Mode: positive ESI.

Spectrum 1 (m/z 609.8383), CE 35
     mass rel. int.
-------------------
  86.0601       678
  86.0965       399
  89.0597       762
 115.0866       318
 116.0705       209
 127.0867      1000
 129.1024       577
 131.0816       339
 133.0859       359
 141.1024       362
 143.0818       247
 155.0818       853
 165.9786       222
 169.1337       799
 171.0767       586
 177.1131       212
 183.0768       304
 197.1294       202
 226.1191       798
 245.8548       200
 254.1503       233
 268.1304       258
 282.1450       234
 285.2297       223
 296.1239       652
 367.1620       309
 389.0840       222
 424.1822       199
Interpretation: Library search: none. No formula scored well. Low-mass fragments fit 171.0767 C7H11N2O3+, 169.1337 C9H17N2O+, 155.0818 C7H11N2O2+, 143.0818 C6H11N2O2+, 141.1024 C7H13N2O+, 131.0816 C5H11N2O2+, 129.1024 C6H13N2O+, 127.0867 C6H11N2O+, 116.0705 C5H10NO2+, 115.0866 C5H11N2O+, 89.0597 C4H9O2+, 86.0965 C5H12N+, 86.0601 C4H8NO+. Commonly read as 89.0597 (polyethylene glycol unit), 86.0965 (leucine or isoleucine immonium), though other structures fit. It comes off at 95 s.

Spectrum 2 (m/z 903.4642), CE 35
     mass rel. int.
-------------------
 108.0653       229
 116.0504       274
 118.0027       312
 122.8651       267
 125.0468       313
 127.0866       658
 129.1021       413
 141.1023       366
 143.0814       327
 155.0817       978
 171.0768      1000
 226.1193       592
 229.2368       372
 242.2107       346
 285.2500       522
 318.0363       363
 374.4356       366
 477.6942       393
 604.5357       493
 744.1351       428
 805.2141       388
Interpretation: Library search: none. No formula scored well. Low-mass fragments fit 171.0768 C7H11N2O3+, 155.0817 C7H11N2O2+, 143.0814 C6H11N2O2+, 141.1023 C7H13N2O+, 129.1021 C6H13N2O+, 127.0866 C6H11N2O+, 108.0653 C3H10NO3+. It comes off at 95 s.

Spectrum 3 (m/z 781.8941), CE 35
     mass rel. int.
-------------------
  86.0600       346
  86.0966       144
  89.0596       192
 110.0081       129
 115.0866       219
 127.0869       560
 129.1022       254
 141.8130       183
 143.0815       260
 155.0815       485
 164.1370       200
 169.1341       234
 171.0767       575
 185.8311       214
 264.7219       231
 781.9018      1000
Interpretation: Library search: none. No formula scored well. Low-mass fragments fit 171.0767 C7H11N2O3+, 169.1341 C9H17N2O+, 155.0815 C7H11N2O2+, 143.0815 C6H11N2O2+, 129.1022 C6H13N2O+, 127.0869 C6H11N2O+, 115.0866 C5H11N2O+, 89.0596 C4H9O2+, 86.0966 C5H12N+, 86.0600 C4H8NO+. Commonly read as 89.0596 (polyethylene glycol unit), 86.0966 (leucine or isoleucine immonium), though other structures fit. It comes off at 96 s.

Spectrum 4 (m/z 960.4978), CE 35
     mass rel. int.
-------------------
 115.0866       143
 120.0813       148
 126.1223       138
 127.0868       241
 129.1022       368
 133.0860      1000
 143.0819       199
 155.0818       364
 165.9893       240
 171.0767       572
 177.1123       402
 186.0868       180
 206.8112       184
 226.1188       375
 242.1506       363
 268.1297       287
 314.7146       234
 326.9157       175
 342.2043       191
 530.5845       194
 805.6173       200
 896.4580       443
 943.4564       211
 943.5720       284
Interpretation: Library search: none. No formula scored well. Low-mass fragments fit 171.0767 C7H11N2O3+, 155.0818 C7H11N2O2+, 143.0819 C6H11N2O2+, 129.1022 C6H13N2O+, 127.0868 C6H11N2O+, 120.0813 C8H10N+, 115.0866 C5H11N2O+. The spectrum may be mixed. It comes off at 96 s.

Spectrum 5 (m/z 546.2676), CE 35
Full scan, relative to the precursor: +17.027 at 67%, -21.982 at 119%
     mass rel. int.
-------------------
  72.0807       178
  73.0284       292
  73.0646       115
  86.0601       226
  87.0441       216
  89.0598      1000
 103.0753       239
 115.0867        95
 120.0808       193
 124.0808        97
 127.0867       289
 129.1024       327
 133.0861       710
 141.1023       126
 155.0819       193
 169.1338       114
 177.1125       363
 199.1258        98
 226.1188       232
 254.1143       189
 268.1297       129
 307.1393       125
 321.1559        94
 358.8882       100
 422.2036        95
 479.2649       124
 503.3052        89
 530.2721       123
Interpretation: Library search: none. No formula scored well. Low-mass fragments fit 169.1338 C9H17N2O+, 155.0819 C7H11N2O2+, 141.1023 C7H13N2O+, 129.1024 C6H13N2O+, 127.0867 C6H11N2O+, 120.0808 C8H10N+, 115.0867 C5H11N2O+, 103.0753 C5H11O2+, 89.0598 C4H9O2+, 87.0441 C4H7O2+, 86.0601 C4H8NO+, 73.0646 C4H9O+, 73.0284 C3H5O2+, 72.0807 C4H10N+. Commonly read as 120.0808 (phenylalanine immonium), 89.0598 (polyethylene glycol unit), though other structures fit. It comes off at 99 s.

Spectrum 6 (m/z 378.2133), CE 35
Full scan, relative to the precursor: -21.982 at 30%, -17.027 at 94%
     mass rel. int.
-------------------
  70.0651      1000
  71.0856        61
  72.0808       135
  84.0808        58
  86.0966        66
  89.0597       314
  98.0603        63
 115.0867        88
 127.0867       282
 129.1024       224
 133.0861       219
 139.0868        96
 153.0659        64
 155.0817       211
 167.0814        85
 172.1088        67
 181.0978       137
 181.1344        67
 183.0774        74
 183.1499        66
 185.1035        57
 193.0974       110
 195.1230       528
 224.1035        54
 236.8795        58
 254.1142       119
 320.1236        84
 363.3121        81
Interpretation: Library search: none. No formula scored well. Low-mass fragments fit 155.0817 C7H11N2O2+, 153.0659 C7H9N2O2+, 139.0868 C7H11N2O+, 129.1024 C6H13N2O+, 127.0867 C6H11N2O+, 115.0867 C5H11N2O+, 98.0603 C5H8NO+, 89.0597 C4H9O2+, 86.0966 C5H12N+, 84.0808 C5H10N+, 72.0808 C4H10N+, 71.0856 C5H11+, 70.0651 C4H8N+. Commonly read as 89.0597 (polyethylene glycol unit), 70.0651 (proline immonium), though other structures fit. It comes off at 102 s.

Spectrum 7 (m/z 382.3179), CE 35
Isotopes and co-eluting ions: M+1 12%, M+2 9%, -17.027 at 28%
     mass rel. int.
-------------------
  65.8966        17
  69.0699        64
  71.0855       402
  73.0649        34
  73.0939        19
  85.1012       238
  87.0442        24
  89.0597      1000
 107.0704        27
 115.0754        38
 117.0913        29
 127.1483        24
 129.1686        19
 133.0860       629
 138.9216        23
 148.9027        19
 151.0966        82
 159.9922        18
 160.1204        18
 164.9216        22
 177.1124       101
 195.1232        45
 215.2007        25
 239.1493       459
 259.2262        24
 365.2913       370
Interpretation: Best ion formula, uncertain: C19H44NO6+. It comes off at 126 s.
Annotated peaks: 69.0699: C5H9+ | 71.0855: C5H11+ | 85.1012: C6H13+ | 89.0597: C4H9O2+ | 151.0966: C6H15O4+ | 195.1232: C8H19O5+ (loss of C11H25NO) | 239.1493: C10H23O6+ (loss of C9H21N) | 365.2913: C19H41O6+ (loss of NH3)

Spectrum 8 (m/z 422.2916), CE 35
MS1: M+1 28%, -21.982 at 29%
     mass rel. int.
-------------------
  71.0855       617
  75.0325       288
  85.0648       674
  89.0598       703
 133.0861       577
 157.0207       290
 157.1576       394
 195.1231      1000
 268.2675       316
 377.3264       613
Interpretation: Best ion formula, uncertain: C24H40NO5+. A better scan would help confirm this. It comes off at 135 s.
Annotated peaks: 71.0855: C5H11+ | 85.0648: C5H9O+ | 195.1231: C8H19O5+

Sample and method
Organism or sample type: Homo sapiens
Instrument: Obitrap ID-X Tribrid
Run details: time: 2-10 days (fresh, pre-placement); decomposition stage: Fresh; material: tibial bone; clinical group: deceased body donor; method: reversed-phase C18, positive ESI, lipidomics
Project: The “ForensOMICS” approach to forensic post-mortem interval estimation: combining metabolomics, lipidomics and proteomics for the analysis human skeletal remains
